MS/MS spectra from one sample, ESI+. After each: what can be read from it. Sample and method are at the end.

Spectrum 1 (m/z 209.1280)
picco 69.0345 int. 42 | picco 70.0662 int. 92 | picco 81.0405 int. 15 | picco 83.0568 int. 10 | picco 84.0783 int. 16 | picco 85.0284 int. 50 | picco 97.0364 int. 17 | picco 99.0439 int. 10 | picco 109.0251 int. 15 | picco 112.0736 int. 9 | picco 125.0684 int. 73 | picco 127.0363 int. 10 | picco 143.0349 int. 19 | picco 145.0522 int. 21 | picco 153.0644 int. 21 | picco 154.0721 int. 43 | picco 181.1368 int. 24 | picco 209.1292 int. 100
Best ion formula, uncertain: C11H17N2O2+. It comes off at 94 s.

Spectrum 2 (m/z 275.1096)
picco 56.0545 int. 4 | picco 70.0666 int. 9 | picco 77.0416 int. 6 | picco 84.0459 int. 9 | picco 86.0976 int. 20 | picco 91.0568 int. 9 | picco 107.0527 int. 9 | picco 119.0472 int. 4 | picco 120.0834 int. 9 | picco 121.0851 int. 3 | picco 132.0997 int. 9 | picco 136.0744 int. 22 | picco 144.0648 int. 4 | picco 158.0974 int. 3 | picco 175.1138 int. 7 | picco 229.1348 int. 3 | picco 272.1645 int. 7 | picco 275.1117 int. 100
No annotation. It comes off at 102 s.

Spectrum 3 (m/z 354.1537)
picco 86.0983 int. 3 | picco 132.1020 int. 3 C6H14NO2+ | picco 146.0949 int. 3 | picco 147.0796 int. 3 | picco 174.0912 int. 20 C11H12NO+ | picco 175.0955 int. 6 | picco 188.1064 int. 6 C12H14NO+ | picco 191.0936 int. 3 | picco 192.1017 int. 74 C11H14NO2+ | picco 205.1076 int. 3 C9H17O5+ | picco 264.1210 int. 22 | picco 336.1405 int. 3 | picco 354.1554 int. 100 precursor
Ion C17H24NO7+, likely [M+H]+ of C17H23NO7; structure open. It comes off at 103 s.

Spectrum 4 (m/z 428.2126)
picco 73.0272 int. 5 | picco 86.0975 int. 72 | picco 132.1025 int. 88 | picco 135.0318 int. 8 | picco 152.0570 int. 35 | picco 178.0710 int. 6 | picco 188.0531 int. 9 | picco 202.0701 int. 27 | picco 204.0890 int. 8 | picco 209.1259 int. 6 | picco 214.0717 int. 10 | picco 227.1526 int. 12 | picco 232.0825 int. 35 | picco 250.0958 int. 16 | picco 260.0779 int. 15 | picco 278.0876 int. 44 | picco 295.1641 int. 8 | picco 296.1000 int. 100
By mass alone: 132.1025 C6H14NO2+, 86.0975 C5H12N+. It comes off at 93 s.

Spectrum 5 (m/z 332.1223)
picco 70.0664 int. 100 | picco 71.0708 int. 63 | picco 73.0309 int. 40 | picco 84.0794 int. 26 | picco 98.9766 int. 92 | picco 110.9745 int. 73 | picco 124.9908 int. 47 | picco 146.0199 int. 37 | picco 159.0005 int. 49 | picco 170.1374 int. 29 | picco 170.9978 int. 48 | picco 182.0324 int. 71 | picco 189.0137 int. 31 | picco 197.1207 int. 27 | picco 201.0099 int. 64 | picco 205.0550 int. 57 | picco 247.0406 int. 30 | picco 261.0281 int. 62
No annotation. It comes off at 94 s.

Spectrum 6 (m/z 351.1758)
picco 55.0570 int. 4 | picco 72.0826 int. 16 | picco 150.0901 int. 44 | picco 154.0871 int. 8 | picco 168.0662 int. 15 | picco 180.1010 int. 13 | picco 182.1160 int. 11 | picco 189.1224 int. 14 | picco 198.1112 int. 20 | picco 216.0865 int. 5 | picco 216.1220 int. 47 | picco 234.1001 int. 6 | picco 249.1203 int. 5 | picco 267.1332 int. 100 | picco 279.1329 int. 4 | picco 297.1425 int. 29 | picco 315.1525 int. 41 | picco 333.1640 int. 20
Precursor loses C6H10O5 to 189.1224. By mass alone: 168.0662 C8H10NO3+, 154.0871 C8H12NO2+. It comes off at 83 s.

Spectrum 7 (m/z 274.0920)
picco 68.0507 int. 21 | picco 70.0671 int. 17 | picco 84.0458 int. 75 | picco 97.0290 int. 97 C5H5O2+ | picco 108.0429 int. 14 | picco 109.0285 int. 28 C6H5O2+ | picco 114.0538 int. 25 | picco 130.0495 int. 100 C5H8NO3+ | picco 142.0502 int. 24 C6H8NO3+ | picco 147.0425 int. 16 | picco 154.0501 int. 40 C7H8NO3+ | picco 164.0719 int. 50 | picco 174.0544 int. 14 C10H8NO2+ | picco 192.0647 int. 83 | picco 226.0710 int. 21 C10H12NO5+ | picco 238.0710 int. 92 C11H12NO5+ | picco 256.0842 int. 24 | picco 256.1278 int. 14
Best ion formula, uncertain: C11H16NO7+. This ion alone may not settle the call. It comes off at 83 s.

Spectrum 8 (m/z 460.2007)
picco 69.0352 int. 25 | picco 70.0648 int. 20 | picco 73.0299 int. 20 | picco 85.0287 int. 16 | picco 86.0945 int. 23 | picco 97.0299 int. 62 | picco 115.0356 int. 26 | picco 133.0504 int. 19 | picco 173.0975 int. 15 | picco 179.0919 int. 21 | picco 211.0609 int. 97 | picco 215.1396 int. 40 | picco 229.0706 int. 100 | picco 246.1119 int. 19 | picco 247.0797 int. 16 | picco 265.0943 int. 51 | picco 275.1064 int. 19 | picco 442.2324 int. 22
By mass alone: 85.0287 C4H5O2+, 70.0648 C4H8N+. It comes off at 103 s.

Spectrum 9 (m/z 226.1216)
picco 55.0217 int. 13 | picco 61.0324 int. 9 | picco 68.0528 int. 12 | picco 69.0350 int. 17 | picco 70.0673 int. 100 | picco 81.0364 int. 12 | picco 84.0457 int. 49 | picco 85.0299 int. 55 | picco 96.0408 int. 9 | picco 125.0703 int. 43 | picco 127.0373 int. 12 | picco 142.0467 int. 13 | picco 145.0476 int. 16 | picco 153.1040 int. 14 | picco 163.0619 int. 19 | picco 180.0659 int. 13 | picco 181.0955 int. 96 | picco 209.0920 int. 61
No confident match or formula. It comes off at 102 s.

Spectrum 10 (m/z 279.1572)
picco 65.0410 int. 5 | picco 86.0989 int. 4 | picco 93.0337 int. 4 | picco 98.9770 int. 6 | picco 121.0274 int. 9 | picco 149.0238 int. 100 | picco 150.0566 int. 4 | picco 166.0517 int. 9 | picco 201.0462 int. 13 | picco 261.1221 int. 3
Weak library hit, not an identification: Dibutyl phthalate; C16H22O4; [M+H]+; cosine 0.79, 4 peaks. It comes off at 95 s.

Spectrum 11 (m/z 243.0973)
picco 69.0360 int. 5 | picco 70.0676 int. 18 | picco 71.0506 int. 5 | picco 72.0815 int. 8 C4H10N+ | picco 73.0305 int. 4 | picco 82.0280 int. 4 C4H4NO+ | picco 84.0457 int. 7 | picco 86.0976 int. 12 | picco 99.0444 int. 4 C5H7O2+ | picco 109.0393 int. 10 C5H5N2O+ | picco 110.0242 int. 20 C5H4NO2+ | picco 117.0545 int. 5 C5H9O3+ (*C1CC(O)C(CO)O1) | picco 127.0498 int. 100 C5H7N2O2+ (*n1cc(C)c(=O)[nH]c1=O) | picco 175.1141 int. 6
[M+H]+ of C10H14N2O5, probably Thymidine, Cc1cn(C2CC(O)C(CO)O2)c(=O)[nH]c1=O. Likely class: Pyrimidine nucleosides. It comes off at 104 s.
Ranked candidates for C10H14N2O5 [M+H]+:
  Thymidine, Cc1cn(C2CC(O)C(CO)O2)c(=O)[nH]c1=O: 0.76
  CC=C1C(=O)NC(=O)N1C1CC(O)C(CO)O1: 0.04
  other: 0.20

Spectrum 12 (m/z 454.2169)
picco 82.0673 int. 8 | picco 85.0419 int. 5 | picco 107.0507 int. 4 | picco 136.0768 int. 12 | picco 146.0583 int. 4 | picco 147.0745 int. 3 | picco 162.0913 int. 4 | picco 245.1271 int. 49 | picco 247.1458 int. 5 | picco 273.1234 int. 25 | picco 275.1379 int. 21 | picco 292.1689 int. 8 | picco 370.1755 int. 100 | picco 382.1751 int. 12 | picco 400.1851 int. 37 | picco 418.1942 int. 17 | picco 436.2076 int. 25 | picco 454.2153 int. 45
Precursor loses H2O to 436.2076, 3 H2O to 400.1851. By mass alone: 136.0768 C8H10NO+. It comes off at 95 s.

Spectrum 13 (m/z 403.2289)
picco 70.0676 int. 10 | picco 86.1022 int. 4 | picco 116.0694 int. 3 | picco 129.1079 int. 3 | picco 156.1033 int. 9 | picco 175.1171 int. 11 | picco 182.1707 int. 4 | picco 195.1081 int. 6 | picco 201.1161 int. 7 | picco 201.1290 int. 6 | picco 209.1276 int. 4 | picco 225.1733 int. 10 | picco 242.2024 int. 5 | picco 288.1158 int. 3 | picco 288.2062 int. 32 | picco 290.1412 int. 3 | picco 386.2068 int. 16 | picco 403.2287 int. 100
Best ion formula, uncertain: C16H31N6O6+. A better scan would help confirm this. It comes off at 95 s.

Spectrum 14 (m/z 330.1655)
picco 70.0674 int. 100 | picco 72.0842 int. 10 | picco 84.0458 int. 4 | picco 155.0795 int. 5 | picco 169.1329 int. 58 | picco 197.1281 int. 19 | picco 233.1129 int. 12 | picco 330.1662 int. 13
Best ion formula, uncertain: C14H24N3O6+. This ion alone may not settle the call. It comes off at 96 s.

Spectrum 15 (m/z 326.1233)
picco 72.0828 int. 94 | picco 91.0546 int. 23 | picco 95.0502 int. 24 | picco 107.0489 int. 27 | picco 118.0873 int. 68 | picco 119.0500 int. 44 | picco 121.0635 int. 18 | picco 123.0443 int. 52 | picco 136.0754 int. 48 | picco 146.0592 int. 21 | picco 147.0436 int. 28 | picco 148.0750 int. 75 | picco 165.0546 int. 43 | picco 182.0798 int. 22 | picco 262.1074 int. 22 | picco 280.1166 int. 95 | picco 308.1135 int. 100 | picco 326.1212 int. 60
Precursor loses H2O to 308.1135, CH2O2 + H2O to 262.1074, C8H13NO5 to 123.0443. By mass alone: 118.0873 C5H12NO2+, 95.0502 C6H7O+, 91.0546 C7H7+. It comes off at 85 s.

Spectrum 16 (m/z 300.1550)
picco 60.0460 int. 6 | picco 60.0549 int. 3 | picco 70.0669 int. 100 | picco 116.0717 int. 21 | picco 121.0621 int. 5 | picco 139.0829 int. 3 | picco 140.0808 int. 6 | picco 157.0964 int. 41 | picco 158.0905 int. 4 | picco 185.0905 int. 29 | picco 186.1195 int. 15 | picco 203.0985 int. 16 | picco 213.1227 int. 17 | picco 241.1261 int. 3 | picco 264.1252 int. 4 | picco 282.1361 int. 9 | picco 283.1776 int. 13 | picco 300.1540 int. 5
Best ion formula, uncertain: C13H22N3O5+. It comes off at 95 s.

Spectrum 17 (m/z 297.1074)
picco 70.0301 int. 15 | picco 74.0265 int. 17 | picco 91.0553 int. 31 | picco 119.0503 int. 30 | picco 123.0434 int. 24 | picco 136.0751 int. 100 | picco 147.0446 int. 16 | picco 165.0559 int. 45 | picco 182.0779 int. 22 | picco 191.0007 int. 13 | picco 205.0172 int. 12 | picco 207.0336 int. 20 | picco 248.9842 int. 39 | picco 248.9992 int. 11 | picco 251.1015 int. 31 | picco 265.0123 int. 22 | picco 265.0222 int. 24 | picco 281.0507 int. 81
Ion C13H17N2O6+, likely [M+H]+ of C13H16N2O6; structure open. It comes off at 103 s.

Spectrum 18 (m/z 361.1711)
picco 86.0976 int. 100 | picco 124.0392 int. 27 C6H6NO2+ | picco 138.0894 int. 17 C6H10N4+• | picco 150.0173 int. 24 | picco 168.0273 int. 31 | picco 171.0390 int. 25 | picco 183.1150 int. 28 | picco 189.0502 int. 47 C6H9N2O5+ | picco 196.0239 int. 17 C8H6NO5+ | picco 200.1382 int. 15 | picco 211.1042 int. 34 C5H15N4O5+ | picco 213.0485 int. 19 | picco 214.0332 int. 54 C6H6N4O5+• | picco 228.1317 int. 31 | picco 231.0615 int. 52 C8H11N2O6+ | picco 248.0875 int. 85 C8H14N3O6+ | picco 344.1511 int. 17 | picco 361.1693 int. 23 precursor
Ion C14H25N4O7+, likely [M+H]+ of C14H24N4O7; structure open. It comes off at 96 s.
Ranked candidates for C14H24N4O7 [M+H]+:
  Ile-Asn-Asp, CCC(C)C(N)C(=O)NC(CC(N)=O)C(=O)NC(CC(=O)O)C(=O)O: 0.11
  Leu-Asn-Asp, CC(C)CC(N)C(=O)NC(CC(N)=O)C(=O)NC(CC(=O)O)C(=O)O: 0.04
  other: 0.85

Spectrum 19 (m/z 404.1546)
picco 91.0543 int. 10 C7H7+ | picco 95.0486 int. 4 C6H7O+ | picco 119.0482 int. 19 | picco 123.0437 int. 30 C7H7O2+ | picco 136.0751 int. 97 C8H10NO+ | picco 147.0432 int. 22 | picco 165.0544 int. 100 C9H9O3+ | picco 182.0809 int. 92 C9H12NO3+
Best ion formula, uncertain: C17H26NO10+. It comes off at 87 s.

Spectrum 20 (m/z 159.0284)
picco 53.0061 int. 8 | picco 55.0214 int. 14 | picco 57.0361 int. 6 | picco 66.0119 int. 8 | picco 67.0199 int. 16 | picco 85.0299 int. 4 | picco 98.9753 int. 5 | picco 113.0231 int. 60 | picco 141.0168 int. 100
Ion C6H7O5+, likely [M+H]+ of C6H6O5; structure open. It comes off at 96 s.

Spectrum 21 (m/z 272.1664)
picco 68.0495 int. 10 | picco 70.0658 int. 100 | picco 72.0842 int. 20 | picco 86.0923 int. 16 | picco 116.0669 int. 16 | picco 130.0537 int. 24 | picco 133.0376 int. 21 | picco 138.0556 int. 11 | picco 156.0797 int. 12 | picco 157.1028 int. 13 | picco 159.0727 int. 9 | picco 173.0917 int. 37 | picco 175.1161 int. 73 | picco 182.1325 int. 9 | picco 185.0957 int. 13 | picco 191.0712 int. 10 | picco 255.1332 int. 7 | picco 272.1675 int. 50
By mass alone: 138.0556 C7H8NO2+, 70.0658 C4H8N+, 68.0495 C4H6N+. It comes off at 103 s.

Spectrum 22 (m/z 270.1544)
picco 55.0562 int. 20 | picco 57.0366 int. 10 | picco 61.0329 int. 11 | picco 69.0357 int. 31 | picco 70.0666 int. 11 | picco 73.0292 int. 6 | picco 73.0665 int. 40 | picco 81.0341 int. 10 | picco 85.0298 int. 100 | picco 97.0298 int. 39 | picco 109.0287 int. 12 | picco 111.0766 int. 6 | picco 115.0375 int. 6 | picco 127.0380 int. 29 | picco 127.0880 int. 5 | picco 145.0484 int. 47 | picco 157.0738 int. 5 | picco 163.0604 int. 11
By mass alone: 109.0287 C6H5O2+, 81.0341 C5H5O+, 73.0292 C3H5O2+. It comes off at 102 s.

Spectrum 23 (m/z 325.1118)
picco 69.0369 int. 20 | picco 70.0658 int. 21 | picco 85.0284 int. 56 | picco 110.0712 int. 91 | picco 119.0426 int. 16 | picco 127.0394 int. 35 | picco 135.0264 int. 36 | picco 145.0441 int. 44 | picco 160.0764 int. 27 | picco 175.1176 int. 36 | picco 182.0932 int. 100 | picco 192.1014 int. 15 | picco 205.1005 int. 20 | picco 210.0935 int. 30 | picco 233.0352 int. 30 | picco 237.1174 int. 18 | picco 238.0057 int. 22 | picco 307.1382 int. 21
By mass alone: 127.0394 C6H7O3+, 110.0712 C5H8N3+, 85.0284 C4H5O2+, 70.0658 C4H8N+. It comes off at 95 s.

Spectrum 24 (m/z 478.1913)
picco 91.0552 int. 6 C7H7+ | picco 119.0496 int. 14 C8H7O+ | picco 123.0443 int. 23 C7H7O2+ | picco 136.0755 int. 84 C8H10NO+ | picco 147.0436 int. 18 C9H7O2+ | picco 165.0541 int. 91 C9H9O3+ | picco 182.0804 int. 100
Best ion formula, uncertain: C20H32NO12+. It comes off at 89 s.

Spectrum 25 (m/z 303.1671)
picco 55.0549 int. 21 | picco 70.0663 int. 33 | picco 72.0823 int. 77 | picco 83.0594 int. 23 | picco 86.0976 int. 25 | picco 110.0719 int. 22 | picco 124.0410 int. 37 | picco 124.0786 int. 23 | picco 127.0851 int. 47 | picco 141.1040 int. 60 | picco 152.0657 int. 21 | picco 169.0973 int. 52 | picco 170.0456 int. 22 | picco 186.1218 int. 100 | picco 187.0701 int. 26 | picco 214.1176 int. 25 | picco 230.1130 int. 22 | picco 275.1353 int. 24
By mass alone: 55.0549 C4H7+. It comes off at 96 s.

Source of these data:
Source given for the study: vinegar
Mass spectrometer: Agilent 5977B,  TripleTOF5600
Material: commercial vinegar
Data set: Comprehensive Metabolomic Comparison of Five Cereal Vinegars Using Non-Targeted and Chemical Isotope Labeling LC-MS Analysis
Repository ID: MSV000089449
